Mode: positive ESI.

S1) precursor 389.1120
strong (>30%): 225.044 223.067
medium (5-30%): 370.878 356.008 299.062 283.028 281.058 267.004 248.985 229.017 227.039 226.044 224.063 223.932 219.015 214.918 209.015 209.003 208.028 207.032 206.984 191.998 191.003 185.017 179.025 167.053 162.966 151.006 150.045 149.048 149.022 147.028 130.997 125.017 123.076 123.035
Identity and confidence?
Tentatively floctafenine, O=C(OCC(O)CO)c1ccccc1Nc1ccnc2c(C(F)(F)F)cccc12 or a related isomer (C20H17F3N2O4, [M+H-H2O]+). It comes off at 113 s.
Ranked candidates for C20H17F3N2O4 [M+H-H2O]+: floctafenine, O=C(OCC(O)CO)c1ccccc1Nc1ccnc2c(C(F)(F)F)cccc12, p=12%; something else, p=88%
Assigned peaks: 281.058 C18H8F3+; 130.997 C5F3N+•; 123.035 C6H4FN2+

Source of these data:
Acquired on: maXis
Sample metadata: method: maXis; run type: blank
Dataset: UCSF E lenta cultures of 30 isolates
